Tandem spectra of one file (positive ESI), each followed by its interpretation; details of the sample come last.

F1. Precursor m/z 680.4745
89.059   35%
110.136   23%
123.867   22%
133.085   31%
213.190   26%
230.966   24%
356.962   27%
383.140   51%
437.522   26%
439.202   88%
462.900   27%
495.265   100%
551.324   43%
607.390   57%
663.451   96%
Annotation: Ion C42H67NO4P+, likely [M+NH4]+ of C42H63O4P; structure open. Elutes at 5.7 min. CE 35.

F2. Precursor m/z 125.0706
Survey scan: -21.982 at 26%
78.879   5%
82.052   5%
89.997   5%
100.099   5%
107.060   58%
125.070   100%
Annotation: Ion C6H9N2O+, likely [M+H]+ of C6H8N2O; structure open. (p = 0.85). Elutes at 5.7 min. CE 35.
Assigned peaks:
  107.060 C6H7N2+ (H2O lost)
  125.070 precursor
Ranked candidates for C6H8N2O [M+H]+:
  0.26 1H-1,4-diazepin-6-ylmethanol, OCC1=CNC=CN=C1
  0.10 4-aminopyridine-3-methanol, Nc1ccncc1CO
  0.09 (2-amino-3-pyridinyl)methanol, Nc1ncccc1CO
  0.55 none of these

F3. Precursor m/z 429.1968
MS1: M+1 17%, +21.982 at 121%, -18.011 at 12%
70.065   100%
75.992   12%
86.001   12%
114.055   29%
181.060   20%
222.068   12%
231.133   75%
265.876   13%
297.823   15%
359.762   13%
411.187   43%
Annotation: Mass differences fit H2O to 411.187. Elutes at 6.0 min. CE 35.

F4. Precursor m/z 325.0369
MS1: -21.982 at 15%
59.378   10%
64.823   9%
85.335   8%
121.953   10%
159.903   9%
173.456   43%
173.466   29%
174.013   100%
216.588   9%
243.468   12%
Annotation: Ion formula probably C11H15N2NaO4PS+. (p = 0.62). Elutes at 6.0 min. CE 35.

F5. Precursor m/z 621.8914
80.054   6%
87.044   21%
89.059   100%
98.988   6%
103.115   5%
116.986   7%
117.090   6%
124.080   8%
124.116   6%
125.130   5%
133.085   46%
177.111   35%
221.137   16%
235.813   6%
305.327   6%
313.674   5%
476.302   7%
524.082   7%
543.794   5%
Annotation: No annotation. The spectrum may be mixed. Elutes at 6.0 min. CE 35.

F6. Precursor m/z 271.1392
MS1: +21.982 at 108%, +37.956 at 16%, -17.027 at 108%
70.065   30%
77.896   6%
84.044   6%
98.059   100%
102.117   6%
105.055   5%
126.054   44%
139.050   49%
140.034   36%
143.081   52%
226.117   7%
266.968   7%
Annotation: Ion C11H19N4O4+, likely [M+H]+ of C11H18N4O4; structure open. (p = 0.80). Elutes at 6.2 min. CE 35.
Assigned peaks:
  70.065 C4H8N+
  84.044 C4H6NO+ (C7H13N3O3 lost)
  98.059 C5H8NO+ (C6H11N3O3 lost)
  105.055 C4H9O3+ (C7H10N4O lost)
  126.054 C6H8NO2+ (C5H11N3O2 lost)
  139.050 C6H7N2O2+ (C5H12N2O2 lost)
  140.034 C6H6NO3+ (C5H13N3O lost)
  143.081 C6H11N2O2+ (C5H8N2O2 lost)
  226.117 C10H16N3O3+ (CH3NO lost)

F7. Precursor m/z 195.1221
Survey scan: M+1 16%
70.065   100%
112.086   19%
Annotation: Unknown. Elutes at 6.3 min. CE 35.

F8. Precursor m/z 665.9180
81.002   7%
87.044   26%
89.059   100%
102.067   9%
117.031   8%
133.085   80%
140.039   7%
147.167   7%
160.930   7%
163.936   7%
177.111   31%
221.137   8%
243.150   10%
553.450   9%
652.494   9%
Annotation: No confident match or formula. The spectrum may be mixed. Elutes at 6.3 min. CE 35.

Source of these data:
Organism: Homo sapiens
Instrument: Obitrap ID-X Tribrid
Decomposition stage: Fresh
Method: HILIC, positive ESI, metabolomics
Material: tibial bone
Clinical group: deceased body donor
Time: 2-10 days (fresh, pre-placement)
Data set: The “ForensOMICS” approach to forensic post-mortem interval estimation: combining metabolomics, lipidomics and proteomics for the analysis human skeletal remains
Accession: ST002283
